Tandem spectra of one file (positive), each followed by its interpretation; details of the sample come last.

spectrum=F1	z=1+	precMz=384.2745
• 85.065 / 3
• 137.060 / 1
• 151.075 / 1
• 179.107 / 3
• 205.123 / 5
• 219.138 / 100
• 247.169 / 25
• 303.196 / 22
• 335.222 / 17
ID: Likely formula C21H34O5 ([M+NH4]+, ion C21H38NO5+). Much of the strong signal is not assigned to this ion. Retention time: 10.6 min.

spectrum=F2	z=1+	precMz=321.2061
• 82.042 / 18
• 107.086 / 14 C8H11+
• 109.065 / 22 C7H9O+
• 109.101 / 10 C8H13+
• 110.036 / 100 C6H6O2+•
• 111.044 / 38 C6H7O2+
• 124.052 / 15 C7H8O2+•
• 125.060 / 15 C7H9O2+
• 137.060 / 9 C8H9O2+
• 137.096 / 11 C9H13O+
• 138.068 / 14 C8H10O2+•
• 147.081 / 13 C10H11O+
• 151.076 / 21 C9H11O2+
• 151.112 / 11 C10H15O+
• 163.076 / 17 C10H11O2+
• 168.915 / 12
• 176.120 / 14 C12H16O+•
• 191.107 / 15 C12H15O2+
• 194.130 / 9
• 233.154 / 12 C15H21O2+
• 236.941 / 88
• 289.180 / 23 C18H25O3+
ID: Likely formula C19H28O4 ([M+H]+, ion C19H29O4+). Retention time: 10.6 min.

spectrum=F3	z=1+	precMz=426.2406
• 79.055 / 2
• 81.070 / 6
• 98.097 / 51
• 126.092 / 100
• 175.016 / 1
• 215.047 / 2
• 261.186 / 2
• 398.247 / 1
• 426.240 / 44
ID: Candidate ion formulas, none certain: C22H37NO5P+ (score 0.86, explains 100%); C27H33NNaO2+ (score 0.08, explains 100%). Top candidate: [M+H]+ of C22H36NO5P. If C22H37NO5P+: fragment formulas: 126.092 C7H12NO+, 98.097 C6H12N+, 81.070 C6H9+. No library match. Retention time: 10.6 min.

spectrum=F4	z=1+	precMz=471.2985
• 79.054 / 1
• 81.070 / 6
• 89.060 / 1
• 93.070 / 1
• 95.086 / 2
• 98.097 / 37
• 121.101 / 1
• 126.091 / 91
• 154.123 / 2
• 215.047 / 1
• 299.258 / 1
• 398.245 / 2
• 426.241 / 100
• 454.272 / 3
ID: Precursor loses C2H7N to 426.241. Candidate ion formulas, none certain: C23H40FN4O5+ (score 0.87, explains 100%); C24H44N2O5P+ (score 0.08, explains 100%). Top candidate: [M+H]+ of C23H39FN4O5. If C23H40FN4O5+: assigned ions: 426.241 C21H33FN3O5+, 126.091 C7H12NO+, 98.097 C6H12N+, 81.070 C6H9+. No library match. Retention time: 10.7 min.

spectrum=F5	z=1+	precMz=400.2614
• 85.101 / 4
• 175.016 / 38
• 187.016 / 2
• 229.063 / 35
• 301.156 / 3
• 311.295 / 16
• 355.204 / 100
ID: Precursor loses C2H7N to 355.204. Candidate ion formulas, none certain: C21H39NO4P+ (score 0.78, explains 100%). If C21H39NO4P+: fragment formulas: 355.204 C19H32O4P+, 229.063 C10H14O4P+, 175.016 C6H8O4P+, 85.101 C6H13+. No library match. Retention time: 10.7 min.

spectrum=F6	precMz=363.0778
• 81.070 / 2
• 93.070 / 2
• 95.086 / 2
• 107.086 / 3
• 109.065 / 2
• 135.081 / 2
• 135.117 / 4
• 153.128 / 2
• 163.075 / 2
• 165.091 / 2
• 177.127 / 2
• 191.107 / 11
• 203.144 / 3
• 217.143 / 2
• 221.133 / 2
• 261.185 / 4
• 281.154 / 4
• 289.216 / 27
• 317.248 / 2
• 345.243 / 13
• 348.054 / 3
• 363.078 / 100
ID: By mass alone: 153.128 C10H17O+, 135.117 C10H15+, 135.081 C9H11O+, 109.065 C7H9O+, 107.086 C8H11+, 95.086 C7H11+, 93.070 C7H9+, 81.070 C6H9+. No formula scored well. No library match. Retention time: 10.7 min.

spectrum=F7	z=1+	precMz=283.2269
• 79.054 / 13 C6H7+
• 81.070 / 34 C6H9+
• 83.086 / 9 C6H11+
• 85.101 / 29 C6H13+
• 93.070 / 27 C7H9+
• 95.086 / 38 C7H11+
• 97.101 / 20 C7H13+
• 107.086 / 22 C8H11+
• 109.101 / 27 C8H13+
• 113.096 / 36 C7H13O+
• 121.101 / 37 C9H13+
• 123.117 / 17 C9H15+
• 125.096 / 82 C8H13O+
• 135.117 / 27 C10H15+
• 141.127 / 15 C9H17O+
• 149.133 / 11 C11H17+
• 155.107 / 67 C9H15O2+
• 205.195 / 23 C15H25+
• 215.180 / 17 C16H23+
• 223.206 / 19 C15H27O+
• 233.190 / 28 C16H25O+
• 251.201 / 100 C16H27O2+
ID: A weak lead: FA 16:2;O methyl ester, C17H30O3, [M+H]+. Retention time: 10.7 min.

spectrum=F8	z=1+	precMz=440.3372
• 81.070 / 9 C6H9+
• 93.070 / 7 C7H9+
• 95.086 / 8 C7H11+
• 97.065 / 9 C6H9O+
• 107.086 / 9 C8H11+
• 121.101 / 7 C9H13+
• 135.117 / 19 C10H15+
• 137.096 / 6 C9H13O+
• 149.096 / 11 C10H13O+
• 153.128 / 10 C10H17O+
• 156.138 / 9 C9H18NO+
• 163.076 / 7 C10H11O2+
• 175.111 / 9 C12H15O+
• 191.108 / 10 C12H15O2+
• 217.144 / 9 C11H21O4+
• 231.159 / 13 C12H23O4+
• 245.175 / 13 C13H25O4+
• 289.217 / 34
• 317.247 / 7
• 345.243 / 100 C22H33O3+
• 363.253 / 70 C22H35O4+
• 377.269 / 18 C23H37O4+
ID: Likely formula C25H42O5 ([M+NH4]+, ion C25H46NO5+). Retention time: 10.7 min.

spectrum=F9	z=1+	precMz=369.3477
• 81.070 / 4
• 93.070 / 5 C7H9+
• 95.086 / 8 C7H11+
• 107.086 / 7 C8H11+
• 109.065 / 5 C7H9O+
• 109.101 / 4 C8H13+
• 121.101 / 4 C9H13+
• 135.081 / 4 C9H11O+
• 135.116 / 4 C10H15+
• 142.159 / 58 C9H20N+
• 172.170 / 4 C10H22NO+
• 175.016 / 15
• 184.170 / 7 C11H22NO+
• 197.037 / 8
• 198.185 / 14 C12H24NO+
• 240.196 / 100 C14H26NO2+
• 295.146 / 44
• 313.322 / 5 C19H41N2O+
• 314.271 / 5
• 314.303 / 4
• 324.326 / 60 C21H42NO+
• 341.190 / 8
ID: Likely formula C22H44N2O2 ([M+H]+, ion C22H45N2O2+). Retention time: 10.7 min.

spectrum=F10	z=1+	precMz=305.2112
• 81.070 / 17 C6H9+
• 93.070 / 15 C7H9+
• 95.086 / 26 C7H11+
• 107.086 / 23 C8H11+
• 109.101 / 28 C8H13+
• 111.117 / 41 C8H15+
• 112.120 / 40
• 119.085 / 24 C9H11+
• 121.101 / 22 C9H13+
• 123.117 / 29 C9H15+
• 135.117 / 18 C10H15+
• 147.117 / 19 C11H15+
• 149.096 / 58 C10H13O+
• 159.117 / 15 C12H15+
• 163.112 / 31 C11H15O+
• 175.148 / 15 C13H19+
• 187.148 / 18 C14H19+
• 201.164 / 16 C15H21+
• 269.226 / 17
• 273.184 / 20 C18H25O2+
• 287.237 / 79
• 305.211 / 100 C19H29O3+ precursor
ID: Ion formula C19H29O3+; adduct and structure open. Retention time: 10.8 min.

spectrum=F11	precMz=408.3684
• 81.070 / 4 C6H9+
• 85.101 / 12 C6H13+
• 87.044 / 4
• 89.060 / 100
• 90.063 / 6
• 95.086 / 6 C7H11+
• 97.101 / 4
• 99.080 / 11 C6H11O+
• 107.070 / 5 C4H11O3+
• 107.086 / 3
• 133.086 / 48
• 151.096 / 8 C6H15O4+
• 163.096 / 3
• 177.112 / 13
• 195.123 / 44 C8H19O5+
• 257.248 / 8
• 263.200 / 13
• 280.228 / 9
• 295.228 / 9
• 312.253 / 3
• 363.311 / 94 C20H43O5+
• 408.372 / 15 C22H50NO5+ precursor
ID: [M+NH4]+ of C22H46O5; a weak lead is 2-[2-[2-(2-tetradecoxyethoxy)ethoxy]ethoxy]ethanol, CCCCCCCCCCCCCCOCCOCCOCCOCCO or something close to it. Likely class: Organooxygen compounds. Retention time: 10.8 min.
Chance of each structure for C22H46O5 [M+NH4]+: 2-[2-[2-(2-tetradecoxyethoxy)ethoxy]ethoxy]ethanol, CCCCCCCCCCCCCCOCCOCCOCCOCCO: 68%; none of these: 32%

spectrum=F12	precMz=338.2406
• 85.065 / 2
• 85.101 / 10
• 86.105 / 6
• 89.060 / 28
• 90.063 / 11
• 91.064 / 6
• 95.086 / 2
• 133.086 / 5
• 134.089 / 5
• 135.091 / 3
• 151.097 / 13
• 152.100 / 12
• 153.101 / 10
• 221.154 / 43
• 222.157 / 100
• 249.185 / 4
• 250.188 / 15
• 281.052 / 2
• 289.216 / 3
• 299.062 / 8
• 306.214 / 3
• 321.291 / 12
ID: Best ion formula, uncertain: C20H33O4+. The selected precursor is its M+1 isotope peak. Retention time: 10.8 min.

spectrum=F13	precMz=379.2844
• 81.070 / 8 C6H9+
• 93.070 / 7 C7H9+
• 95.086 / 4 C7H11+
• 101.096 / 3
• 105.070 / 4
• 107.086 / 12 C8H11+
• 119.085 / 5 C9H11+
• 121.101 / 7 C9H13+
• 135.081 / 12 C9H11O+
• 135.117 / 3
• 147.117 / 8 C11H15+
• 149.133 / 5 C11H17+
• 163.075 / 3
• 165.091 / 5 C10H13O2+
• 165.127 / 6 C11H17O+
• 177.128 / 14 C12H17O+
• 179.144 / 4
• 191.143 / 4
• 209.154 / 8 C13H21O2+
• 291.196 / 5 C18H27O3+
• 347.259 / 100 C22H35O3+
• 379.285 / 16 C23H39O4+ precursor
ID: Likely formula C23H38O4 ([M+H]+, ion C23H39O4+). Retention time: 10.8 min.

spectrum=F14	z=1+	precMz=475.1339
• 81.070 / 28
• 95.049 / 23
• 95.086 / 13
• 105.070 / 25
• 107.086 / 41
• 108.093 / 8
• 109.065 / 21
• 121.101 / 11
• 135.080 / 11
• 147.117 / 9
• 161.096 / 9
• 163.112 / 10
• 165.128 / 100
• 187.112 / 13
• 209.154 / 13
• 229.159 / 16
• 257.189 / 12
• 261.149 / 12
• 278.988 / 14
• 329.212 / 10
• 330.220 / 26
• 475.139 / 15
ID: By mass alone: 165.128 C11H17O+, 163.112 C11H15O+, 161.096 C11H13O+, 147.117 C11H15+, 135.080 C9H11O+, 121.101 C9H13+, 109.065 C7H9O+, 107.086 C8H11+, 105.070 C8H9+, 95.086 C7H11+, 95.049 C6H7O+, 81.070 C6H9+. No formula scored well. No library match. Retention time: 10.9 min.

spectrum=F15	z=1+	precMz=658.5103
• 87.044 / 11 C4H7O2+
• 89.060 / 100 C4H9O2+
• 133.086 / 86 C6H13O3+
• 177.112 / 28 C8H17O4+
• 190.980 / 5
• 221.137 / 7
• 239.147 / 5
• 283.176 / 5 C12H27O7+
• 459.284 / 22
ID: Likely formula C33H68O11 ([M+NH4]+, ion C33H72NO11+). Likely class: Organooxygen compounds. Retention time: 10.9 min.
Chance of each structure for C33H68O11 [M+NH4]+: C13-Alcohol-10-ethoxylate, CCCCCCCCCCCCCOCCOCCOCCOCCOCCOCCOCCOCCOCCOCCO: 23%; CCCCCCCCCCCC(C)OCCOCCOCCOCCOCCOCCOCCOCCOCCOCCO: 20%; CC(C)CCCCCCCCCCOCCOCCOCCOCCOCCOCCOCCOCCOCCOCCO: 5%; none of these: 52%

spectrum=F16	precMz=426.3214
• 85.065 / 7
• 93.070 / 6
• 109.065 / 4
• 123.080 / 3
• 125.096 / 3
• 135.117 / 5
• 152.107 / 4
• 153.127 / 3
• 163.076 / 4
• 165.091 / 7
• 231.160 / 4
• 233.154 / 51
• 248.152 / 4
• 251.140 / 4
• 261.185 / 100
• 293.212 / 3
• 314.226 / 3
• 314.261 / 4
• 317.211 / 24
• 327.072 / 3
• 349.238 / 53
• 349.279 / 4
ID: Best ion formula, uncertain: C24H44NO5+. Retention time: 10.9 min.

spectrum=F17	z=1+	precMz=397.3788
• 81.070 / 21 C6H9+
• 83.086 / 7 C6H11+
• 95.086 / 25 C7H11+
• 97.101 / 6 C7H13+
• 107.086 / 3
• 109.101 / 15 C8H13+
• 111.117 / 3
• 121.101 / 5 C9H13+
• 123.117 / 10 C9H15+
• 135.117 / 3
• 137.132 / 5 C10H17+
• 149.133 / 3
• 151.148 / 3
• 161.132 / 3
• 165.164 / 3
• 173.133 / 3
• 223.169 / 4
• 299.273 / 3
• 307.300 / 4 C21H39O+
• 317.285 / 11
• 335.295 / 100
• 352.321 / 76 C22H42NO2+
ID: Best ion formula, uncertain: C24H49N2O2+. This ion alone may not settle the call. Retention time: 10.9 min.

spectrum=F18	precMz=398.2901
• 93.070 / 4
• 107.086 / 6 C8H11+
• 117.055 / 24 C5H9O3+
• 125.096 / 4 C8H13O+
• 135.117 / 15 C10H15+
• 137.096 / 3
• 149.096 / 8 C10H13O+
• 153.128 / 9 C10H17O+
• 163.075 / 15 C10H11O2+
• 163.112 / 3
• 165.091 / 9 C10H13O2+
• 175.112 / 6 C12H15O+
• 177.091 / 3
• 191.107 / 5 C12H15O2+
• 203.128 / 4
• 231.159 / 22 C12H23O4+
• 255.123 / 10 C13H19O5+
• 261.185 / 100
• 289.216 / 4 C19H29O2+
• 317.212 / 51 C20H29O3+
• 336.298 / 3
• 349.238 / 62 C21H33O4+
ID: Likely formula C22H36O5 ([M+NH4]+, ion C22H40NO5+). Retention time: 10.9 min.

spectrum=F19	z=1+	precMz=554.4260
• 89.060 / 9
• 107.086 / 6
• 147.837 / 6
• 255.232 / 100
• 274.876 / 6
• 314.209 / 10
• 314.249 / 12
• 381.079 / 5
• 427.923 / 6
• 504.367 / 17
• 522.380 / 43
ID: By mass alone: 107.086 C8H11+, 89.060 C4H9O2+. No formula scored well. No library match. Retention time: 10.9 min.

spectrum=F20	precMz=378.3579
• 85.101 / 5 C6H13+
• 87.044 / 25 C4H7O2+
• 89.060 / 46
• 133.086 / 11
• 151.097 / 58 C6H15O4+
• 169.113 / 4
• 195.123 / 5
• 196.126 / 6
• 255.232 / 100
• 314.147 / 5
• 314.212 / 9
• 314.258 / 9
• 314.290 / 5
• 352.396 / 4
ID: Likely formula C21H44O4 ([M+NH4]+, ion C21H48NO4+). Likely class: Organooxygen compounds. Retention time: 11.0 min.
Chance of each structure for C21H44O4 [M+NH4]+: 2-[2-(2-pentadecoxyethoxy)ethoxy]ethanol, CCCCCCCCCCCCCCCOCCOCCOCCO: 51%; none of these: 49%

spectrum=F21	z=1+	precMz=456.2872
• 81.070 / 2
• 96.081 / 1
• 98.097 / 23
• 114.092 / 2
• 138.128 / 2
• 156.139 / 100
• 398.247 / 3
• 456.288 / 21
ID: By mass alone: 156.139 C9H18NO+, 98.097 C6H12N+. No formula scored well. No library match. Retention time: 11.1 min.

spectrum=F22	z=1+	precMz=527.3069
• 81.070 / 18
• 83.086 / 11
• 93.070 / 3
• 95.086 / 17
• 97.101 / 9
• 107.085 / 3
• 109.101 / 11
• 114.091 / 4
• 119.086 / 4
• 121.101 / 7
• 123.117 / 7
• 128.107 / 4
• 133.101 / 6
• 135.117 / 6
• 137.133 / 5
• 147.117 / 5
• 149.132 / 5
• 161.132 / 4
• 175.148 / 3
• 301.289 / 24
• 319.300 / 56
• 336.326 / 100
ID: By mass alone: 149.132 C11H17+, 135.117 C10H15+, 133.101 C10H13+, 123.117 C9H15+, 121.101 C9H13+, 109.101 C8H13+, 97.101 C7H13+, 95.086 C7H11+, 83.086 C6H11+, 81.070 C6H9+. No formula scored well. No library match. Retention time: 11.2 min.

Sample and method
Source given for the study: Ocean Environmental Samples
Acquired on: Q Exactive
Sample: method: Q Exactive LC-MS
Project: 220420 PlumesBlooms EnvMetabOrbi
Accession: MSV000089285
